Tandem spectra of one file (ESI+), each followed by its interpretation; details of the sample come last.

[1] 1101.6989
339.1233; 6
485.2642; 16
486.2363; 8
607.4202; 11
647.2085; 26 = C31H31N6O10+
665.2654; 100
891.3291; 6
892.4357; 10
1043.3868; 15
1083.6143; 27
-> [M+H]+ of C60H92N8O11; a weak lead is Aureobasidin A, CCC(C)C1NC(=O)C2CCCN2C(=O)C(Cc2ccccc2)N(C)C(=O)C(Cc2ccccc2)NC(=O)C(C(C)C)N(C)C(=O)C(C(C)CC)OC(=O)C(C(C)(C)O)N(C)C(=O)C(CC(C)C)NC(=O)C(C(C)C)N(C)C1=O or something close to it. This scan alone may not settle the call. Retention 2442 s. Energy setting: 35.
Structure candidates for C60H92N8O11 [M+H]+, most likely first: 52% Aureobasidin A, CCC(C)C1NC(=O)C2CCCN2C(=O)C(Cc2ccccc2)N(C)C(=O)C(Cc2ccccc2)NC(=O)C(C(C)C)N(C)C(=O)C(C(C)CC)OC(=O)C(C(C)(C)O)N(C)C(=O)C(CC(C)C)NC(=O)C(C(C)C)N(C)C1=O; 5% CCC(C)C1OC(=O)C(C(C)(C)O)N(C)C(=O)C(CC(C)C)NC(=O)C(C(C)C)N(C)C(=O)C(CC(C)C)NC(=O)C2CCCN2C(=O)C(Cc2ccccc2)N(C)C(=O)C(Cc2ccccc2)NC(=O)C(C(C)C)N(C)C1=O; 43% other

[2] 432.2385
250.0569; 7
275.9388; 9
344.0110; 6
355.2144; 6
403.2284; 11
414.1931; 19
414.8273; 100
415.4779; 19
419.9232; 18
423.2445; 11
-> Best ion formula, uncertain: C24H34NO6+. This scan alone may not settle the call. Some main peaks are unassigned, so the spectrum may be mixed. Retention 2440 s. Energy setting: 35.

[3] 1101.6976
339.3474; 4 = C20H43N4+
485.2953; 15
486.2907; 8
607.2087; 10
647.2452; 28
665.3013; 100
891.2770; 6
970.3934; 5
1043.3472; 15
1083.5935; 27
-> [M+H]+ of C60H92N8O11; a weak lead is Aureobasidin A, CCC(C)C1NC(=O)C2CCCN2C(=O)C(Cc2ccccc2)N(C)C(=O)C(Cc2ccccc2)NC(=O)C(C(C)C)N(C)C(=O)C(C(C)CC)OC(=O)C(C(C)(C)O)N(C)C(=O)C(CC(C)C)NC(=O)C(C(C)C)N(C)C1=O or something close to it. Retention 2453 s. Energy setting: 35.
Structure candidates for C60H92N8O11 [M+H]+, most likely first: 56% Aureobasidin A, CCC(C)C1NC(=O)C2CCCN2C(=O)C(Cc2ccccc2)N(C)C(=O)C(Cc2ccccc2)NC(=O)C(C(C)C)N(C)C(=O)C(C(C)CC)OC(=O)C(C(C)(C)O)N(C)C(=O)C(CC(C)C)NC(=O)C(C(C)C)N(C)C1=O; 44% other

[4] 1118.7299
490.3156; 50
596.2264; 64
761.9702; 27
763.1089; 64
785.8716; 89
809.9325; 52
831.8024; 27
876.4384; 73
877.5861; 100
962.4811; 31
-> Best ion formula, uncertain: C60H96N9O11+. Another ion of the same compound would help confirm this. Some main peaks are unassigned, so the spectrum may be mixed. Retention 2440 s. Energy setting: 35.

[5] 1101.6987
485.2410; 19
486.2888; 10
607.2676; 8
647.2128; 29 = C31H31N6O10+
665.2473; 100 = C33H37N4O11+
891.2621; 8
892.4181; 5
970.4313; 7
1043.6108; 15 = C56H83N8O11+ (C4H10 lost)
1083.6218; 21
-> [M+H]+ of C60H92N8O11; a weak lead is Aureobasidin A, CCC(C)C1NC(=O)C2CCCN2C(=O)C(Cc2ccccc2)N(C)C(=O)C(Cc2ccccc2)NC(=O)C(C(C)C)N(C)C(=O)C(C(C)CC)OC(=O)C(C(C)(C)O)N(C)C(=O)C(CC(C)C)NC(=O)C(C(C)C)N(C)C1=O or something close to it. Retention 2463 s. Energy setting: 35.
Structure candidates for C60H92N8O11 [M+H]+, most likely first: 56% Aureobasidin A, CCC(C)C1NC(=O)C2CCCN2C(=O)C(Cc2ccccc2)N(C)C(=O)C(Cc2ccccc2)NC(=O)C(C(C)C)N(C)C(=O)C(C(C)CC)OC(=O)C(C(C)(C)O)N(C)C(=O)C(CC(C)C)NC(=O)C(C(C)C)N(C)C1=O; 44% other

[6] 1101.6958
485.2878; 20
486.2851; 9
607.2335; 8
647.2061; 26 = C31H31N6O10+
665.2408; 100 = C33H37N4O11+
891.4609; 9 = C45H63N8O11+
892.4116; 6
970.4127; 5
1043.3945; 16
1083.5110; 29
-> [M+H]+ of C60H92N8O11; a weak lead is Aureobasidin A, CCC(C)C1NC(=O)C2CCCN2C(=O)C(Cc2ccccc2)N(C)C(=O)C(Cc2ccccc2)NC(=O)C(C(C)C)N(C)C(=O)C(C(C)CC)OC(=O)C(C(C)(C)O)N(C)C(=O)C(CC(C)C)NC(=O)C(C(C)C)N(C)C1=O or something close to it. This scan alone may not settle the call. Retention 2447 s. Energy setting: 35.
Structure candidates for C60H92N8O11 [M+H]+, most likely first: 52% Aureobasidin A, CCC(C)C1NC(=O)C2CCCN2C(=O)C(Cc2ccccc2)N(C)C(=O)C(Cc2ccccc2)NC(=O)C(C(C)C)N(C)C(=O)C(C(C)CC)OC(=O)C(C(C)(C)O)N(C)C(=O)C(CC(C)C)NC(=O)C(C(C)C)N(C)C1=O; 5% CCC(C)C1OC(=O)C(C(C)(C)O)N(C)C(=O)C(CC(C)C)NC(=O)C(C(C)C)N(C)C(=O)C(CC(C)C)NC(=O)C2CCCN2C(=O)C(Cc2ccccc2)N(C)C(=O)C(Cc2ccccc2)NC(=O)C(C(C)C)N(C)C1=O; 43% other

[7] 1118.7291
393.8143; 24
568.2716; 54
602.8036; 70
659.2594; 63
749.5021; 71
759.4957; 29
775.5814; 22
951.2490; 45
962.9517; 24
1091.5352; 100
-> Best ion formula, uncertain: C60H96N9O11+. Another ion of the same compound would help confirm this. Some main peaks are unassigned, so the spectrum may be mixed. Retention 2445 s. Energy setting: 35.

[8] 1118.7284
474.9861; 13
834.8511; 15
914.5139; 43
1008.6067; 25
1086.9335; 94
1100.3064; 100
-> Best ion formula, uncertain: C60H96N9O11+. Another ion of the same compound would help confirm this. Some main peaks are unassigned, so the spectrum may be mixed. Retention 2447 s. Energy setting: 35.

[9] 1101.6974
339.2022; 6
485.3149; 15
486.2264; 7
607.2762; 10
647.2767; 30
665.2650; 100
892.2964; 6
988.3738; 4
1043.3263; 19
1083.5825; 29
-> [M+H]+ of C60H92N8O11; a weak lead is Aureobasidin A, CCC(C)C1NC(=O)C2CCCN2C(=O)C(Cc2ccccc2)N(C)C(=O)C(Cc2ccccc2)NC(=O)C(C(C)C)N(C)C(=O)C(C(C)CC)OC(=O)C(C(C)(C)O)N(C)C(=O)C(CC(C)C)NC(=O)C(C(C)C)N(C)C1=O or something close to it. Retention 2456 s. Energy setting: 35.
Structure candidates for C60H92N8O11 [M+H]+, most likely first: 56% Aureobasidin A, CCC(C)C1NC(=O)C2CCCN2C(=O)C(Cc2ccccc2)N(C)C(=O)C(Cc2ccccc2)NC(=O)C(C(C)C)N(C)C(=O)C(C(C)CC)OC(=O)C(C(C)(C)O)N(C)C(=O)C(CC(C)C)NC(=O)C(C(C)C)N(C)C1=O; 44% other

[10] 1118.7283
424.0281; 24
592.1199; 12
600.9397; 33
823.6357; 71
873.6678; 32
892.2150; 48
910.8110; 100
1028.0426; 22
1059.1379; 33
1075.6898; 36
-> Best ion formula, uncertain: C60H96N9O11+. Another ion of the same compound would help confirm this. Some main peaks are unassigned, so the spectrum may be mixed. Retention 2466 s. Energy setting: 35.

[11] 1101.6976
339.1728; 6
485.2631; 22
486.2903; 8
607.3301; 10
647.3779; 27
665.2238; 100 = C31H33N6O11+
891.3108; 5
892.2152; 7
1043.5378; 15
1083.5582; 29
-> [M+H]+ of C60H92N8O11; a weak lead is Aureobasidin A, CCC(C)C1NC(=O)C2CCCN2C(=O)C(Cc2ccccc2)N(C)C(=O)C(Cc2ccccc2)NC(=O)C(C(C)C)N(C)C(=O)C(C(C)CC)OC(=O)C(C(C)(C)O)N(C)C(=O)C(CC(C)C)NC(=O)C(C(C)C)N(C)C1=O or something close to it. Retention 2446 s. Energy setting: 35.
Structure candidates for C60H92N8O11 [M+H]+, most likely first: 56% Aureobasidin A, CCC(C)C1NC(=O)C2CCCN2C(=O)C(Cc2ccccc2)N(C)C(=O)C(Cc2ccccc2)NC(=O)C(C(C)C)N(C)C(=O)C(C(C)CC)OC(=O)C(C(C)(C)O)N(C)C(=O)C(CC(C)C)NC(=O)C(C(C)C)N(C)C1=O; 44% other

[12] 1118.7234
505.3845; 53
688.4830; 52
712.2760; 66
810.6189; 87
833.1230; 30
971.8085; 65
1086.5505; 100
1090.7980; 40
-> Best ion formula, uncertain: C60H96N9O11+. Another ion of the same compound would help confirm this. Retention 2451 s. Energy setting: 35.

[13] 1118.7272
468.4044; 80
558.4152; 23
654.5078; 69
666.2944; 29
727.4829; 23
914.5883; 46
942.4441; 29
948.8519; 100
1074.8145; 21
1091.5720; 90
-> Best ion formula, uncertain: C60H96N9O11+. Another ion of the same compound would help confirm this. Some main peaks are unassigned, so the spectrum may be mixed. Retention 2467 s. Energy setting: 35.

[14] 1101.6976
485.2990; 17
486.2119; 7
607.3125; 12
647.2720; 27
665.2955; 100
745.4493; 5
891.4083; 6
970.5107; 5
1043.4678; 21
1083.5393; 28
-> [M+H]+ of C60H92N8O11; a weak lead is Aureobasidin A, CCC(C)C1NC(=O)C2CCCN2C(=O)C(Cc2ccccc2)N(C)C(=O)C(Cc2ccccc2)NC(=O)C(C(C)C)N(C)C(=O)C(C(C)CC)OC(=O)C(C(C)(C)O)N(C)C(=O)C(CC(C)C)NC(=O)C(C(C)C)N(C)C1=O or something close to it. Retention 2449 s. Energy setting: 35.
Structure candidates for C60H92N8O11 [M+H]+, most likely first: 56% Aureobasidin A, CCC(C)C1NC(=O)C2CCCN2C(=O)C(Cc2ccccc2)N(C)C(=O)C(Cc2ccccc2)NC(=O)C(C(C)C)N(C)C(=O)C(C(C)CC)OC(=O)C(C(C)(C)O)N(C)C(=O)C(CC(C)C)NC(=O)C(C(C)C)N(C)C1=O; 44% other

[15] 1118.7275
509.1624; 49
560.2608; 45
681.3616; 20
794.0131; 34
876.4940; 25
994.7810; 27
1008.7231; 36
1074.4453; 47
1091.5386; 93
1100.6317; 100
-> Best ion formula, uncertain: C60H96N9O11+. Another ion of the same compound would help confirm this. Some main peaks are unassigned, so the spectrum may be mixed. Retention 2458 s. Energy setting: 35.

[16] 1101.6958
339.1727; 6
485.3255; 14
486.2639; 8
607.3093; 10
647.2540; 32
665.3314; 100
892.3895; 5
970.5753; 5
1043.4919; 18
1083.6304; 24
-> [M+H]+ of C60H92N8O11; a weak lead is Aureobasidin A, CCC(C)C1NC(=O)C2CCCN2C(=O)C(Cc2ccccc2)N(C)C(=O)C(Cc2ccccc2)NC(=O)C(C(C)C)N(C)C(=O)C(C(C)CC)OC(=O)C(C(C)(C)O)N(C)C(=O)C(CC(C)C)NC(=O)C(C(C)C)N(C)C1=O or something close to it. This scan alone may not settle the call. Retention 2466 s. Energy setting: 35.
Structure candidates for C60H92N8O11 [M+H]+, most likely first: 52% Aureobasidin A, CCC(C)C1NC(=O)C2CCCN2C(=O)C(Cc2ccccc2)N(C)C(=O)C(Cc2ccccc2)NC(=O)C(C(C)C)N(C)C(=O)C(C(C)CC)OC(=O)C(C(C)(C)O)N(C)C(=O)C(CC(C)C)NC(=O)C(C(C)C)N(C)C1=O; 5% CCC(C)C1OC(=O)C(C(C)(C)O)N(C)C(=O)C(CC(C)C)NC(=O)C(C(C)C)N(C)C(=O)C(CC(C)C)NC(=O)C2CCCN2C(=O)C(Cc2ccccc2)N(C)C(=O)C(Cc2ccccc2)NC(=O)C(C(C)C)N(C)C1=O; 43% other

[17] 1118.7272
500.0027; 26
674.6716; 44
682.3304; 27
748.4636; 49
928.1417; 17
1061.7063; 67 = C58H93N8O10+ (C2H3NO lost)
1074.9329; 30
1075.9084; 59
1077.5262; 16
1082.6923; 100 = C60H92N9O9+ (2 H2O lost)
-> [M+NH4]+ of C60H92N8O11; a weak lead is Aureobasidin A, CCC(C)C1NC(=O)C2CCCN2C(=O)C(Cc2ccccc2)N(C)C(=O)C(Cc2ccccc2)NC(=O)C(C(C)C)N(C)C(=O)C(C(C)CC)OC(=O)C(C(C)(C)O)N(C)C(=O)C(CC(C)C)NC(=O)C(C(C)C)N(C)C1=O or something close to it. Another ion of the same compound would help confirm this. Retention 2456 s. Energy setting: 35.

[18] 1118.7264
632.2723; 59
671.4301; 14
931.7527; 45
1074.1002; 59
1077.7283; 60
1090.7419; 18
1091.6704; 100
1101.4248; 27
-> Best ion formula, uncertain: C60H96N9O11+. Another ion of the same compound would help confirm this. Retention 2443 s. Energy setting: 35.

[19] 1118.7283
495.5230; 17 = C32H67N2O+
748.4081; 76
801.3901; 28 = C45H57N2O11+
876.6093; 17
916.4155; 9
962.5826; 26
1091.3396; 100
1100.8311; 60
-> Best ion formula, uncertain: C60H96N9O11+. Another ion of the same compound would help confirm this. Retention 2462 s. Energy setting: 35.

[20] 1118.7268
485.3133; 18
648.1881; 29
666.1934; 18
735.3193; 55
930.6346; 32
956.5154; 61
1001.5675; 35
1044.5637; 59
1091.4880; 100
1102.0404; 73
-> Best ion formula, uncertain: C60H96N9O11+. Another ion of the same compound would help confirm this. Some main peaks are unassigned, so the spectrum may be mixed. Retention 2449 s. Energy setting: 35.

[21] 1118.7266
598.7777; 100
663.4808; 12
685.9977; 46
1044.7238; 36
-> Best ion formula, uncertain: C60H96N9O11+. Another ion of the same compound would help confirm this. Some main peaks are unassigned, so the spectrum may be mixed. Retention 2469 s. Energy setting: 35.

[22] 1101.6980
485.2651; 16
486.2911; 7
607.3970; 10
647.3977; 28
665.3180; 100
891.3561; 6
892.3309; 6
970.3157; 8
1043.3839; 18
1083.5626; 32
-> [M+H]+ of C60H92N8O11; a weak lead is Aureobasidin A, CCC(C)C1NC(=O)C2CCCN2C(=O)C(Cc2ccccc2)N(C)C(=O)C(Cc2ccccc2)NC(=O)C(C(C)C)N(C)C(=O)C(C(C)CC)OC(=O)C(C(C)(C)O)N(C)C(=O)C(CC(C)C)NC(=O)C(C(C)C)N(C)C1=O or something close to it. Retention 2464 s. Energy setting: 35.
Structure candidates for C60H92N8O11 [M+H]+, most likely first: 56% Aureobasidin A, CCC(C)C1NC(=O)C2CCCN2C(=O)C(Cc2ccccc2)N(C)C(=O)C(Cc2ccccc2)NC(=O)C(C(C)C)N(C)C(=O)C(C(C)CC)OC(=O)C(C(C)(C)O)N(C)C(=O)C(CC(C)C)NC(=O)C(C(C)C)N(C)C1=O; 44% other

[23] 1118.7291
588.8683; 33
663.4456; 50
682.2866; 100 = C32H40N7O10+
718.1874; 25
795.7343; 17
962.8080; 48
1000.5944; 26 = C56H82N5O11+ (C4H14N4 lost)
1059.6882; 35 = C58H91N8O10+ (C2H5NO lost)
1076.0126; 48
-> Best ion formula, uncertain: C60H96N9O11+. Another ion of the same compound would help confirm this. Retention 2441 s. Energy setting: 35.

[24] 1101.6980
485.3131; 22
486.3044; 7
607.2523; 11
647.2731; 32
665.2198; 100 = C31H33N6O11+
891.3423; 7
892.3862; 8
970.5098; 6
1043.4211; 20
1083.5077; 33
-> [M+H]+ of C60H92N8O11; a weak lead is Aureobasidin A, CCC(C)C1NC(=O)C2CCCN2C(=O)C(Cc2ccccc2)N(C)C(=O)C(Cc2ccccc2)NC(=O)C(C(C)C)N(C)C(=O)C(C(C)CC)OC(=O)C(C(C)(C)O)N(C)C(=O)C(CC(C)C)NC(=O)C(C(C)C)N(C)C1=O or something close to it. Retention 2440 s. Energy setting: 35.
Structure candidates for C60H92N8O11 [M+H]+, most likely first: 56% Aureobasidin A, CCC(C)C1NC(=O)C2CCCN2C(=O)C(Cc2ccccc2)N(C)C(=O)C(Cc2ccccc2)NC(=O)C(C(C)C)N(C)C(=O)C(C(C)CC)OC(=O)C(C(C)(C)O)N(C)C(=O)C(CC(C)C)NC(=O)C(C(C)C)N(C)C1=O; 44% other

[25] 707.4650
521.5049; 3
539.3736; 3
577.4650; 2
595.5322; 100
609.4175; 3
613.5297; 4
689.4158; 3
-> Best ion formula, uncertain: C38H69NaO8P+. Another ion of the same compound would help confirm this. Some main peaks are unassigned, so the spectrum may be mixed. Retention 2468 s. Energy setting: 35.

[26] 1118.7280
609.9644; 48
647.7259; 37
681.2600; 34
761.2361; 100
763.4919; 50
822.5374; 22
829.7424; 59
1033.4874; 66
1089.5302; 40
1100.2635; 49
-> Best ion formula, uncertain: C60H96N9O11+. Another ion of the same compound would help confirm this. Some main peaks are unassigned, so the spectrum may be mixed. Retention 2464 s. Energy setting: 35.

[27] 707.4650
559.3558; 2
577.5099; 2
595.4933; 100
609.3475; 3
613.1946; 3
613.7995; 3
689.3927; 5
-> Best ion formula, uncertain: C38H69NaO8P+. Another ion of the same compound would help confirm this. Retention 2460 s. Energy setting: 35.

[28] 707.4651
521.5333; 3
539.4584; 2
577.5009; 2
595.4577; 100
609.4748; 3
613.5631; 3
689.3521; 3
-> Best ion formula, uncertain: C38H69NaO8P+. Another ion of the same compound would help confirm this. Retention 2466 s. Energy setting: 35.

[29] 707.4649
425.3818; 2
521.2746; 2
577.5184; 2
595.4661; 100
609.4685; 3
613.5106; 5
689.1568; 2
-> Best ion formula, uncertain: C40H68O8P+. Retention 2453 s. Energy setting: 35.
Structure candidates for C40H67O8P [M+H]+, most likely first: 16% CCC=CCC=CCC=CCC=CCC=CCCCCCC(=O)OC(COC(=O)CCCCCCCC=CCCCC)COP(=O)(O)OC; 7% CCC=CCC=CCC=CCC=CCCCCCCC(=O)OC(COC(=O)CCCCCCCC=CCC=CCCC)COP(=O)(O)OC; 6% CCC=CCC=CCC=CCCCCCCCCCC(=O)OC(COC(=O)CCCCCC=CCC=CCC=CCC)COP(=O)(O)OC; 5% CCC=CCC=CCC=CCCCCCCCC(=O)OCC(COP(=O)(O)OC)OC(=O)CCCCCCCC=CCC=CCC=CCC; 5% CCC=CCC=CCC=CCC=CCCCCC(=O)OC(COC(=O)CCCCCCCC=CCC=CCCCCC)COP(=O)(O)OC; 61% other

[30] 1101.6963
339.1534; 6
485.3218; 20
486.2322; 8
607.1420; 7 = C27H23N6O11+
647.4082; 28
665.3008; 100
891.4473; 7
892.4703; 6
1043.4197; 20
1083.7263; 24
-> [M+H]+ of C60H92N8O11; a weak lead is Aureobasidin A, CCC(C)C1NC(=O)C2CCCN2C(=O)C(Cc2ccccc2)N(C)C(=O)C(Cc2ccccc2)NC(=O)C(C(C)C)N(C)C(=O)C(C(C)CC)OC(=O)C(C(C)(C)O)N(C)C(=O)C(CC(C)C)NC(=O)C(C(C)C)N(C)C1=O or something close to it. This scan alone may not settle the call. Retention 2444 s. Energy setting: 35.
Structure candidates for C60H92N8O11 [M+H]+, most likely first: 52% Aureobasidin A, CCC(C)C1NC(=O)C2CCCN2C(=O)C(Cc2ccccc2)N(C)C(=O)C(Cc2ccccc2)NC(=O)C(C(C)C)N(C)C(=O)C(C(C)CC)OC(=O)C(C(C)(C)O)N(C)C(=O)C(CC(C)C)NC(=O)C(C(C)C)N(C)C1=O; 5% CCC(C)C1OC(=O)C(C(C)(C)O)N(C)C(=O)C(CC(C)C)NC(=O)C(C(C)C)N(C)C(=O)C(CC(C)C)NC(=O)C2CCCN2C(=O)C(Cc2ccccc2)N(C)C(=O)C(Cc2ccccc2)NC(=O)C(C(C)C)N(C)C1=O; 43% other

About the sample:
Study organism: Brassica oleracea var. capitata
Acquired on: LTQ-FT (Thermo Fisher Scientific)
Sample metadata: cultivar: Satsuki Jouou; organism: Brassica oleracea var. capitata; tissue: leaf
Dataset: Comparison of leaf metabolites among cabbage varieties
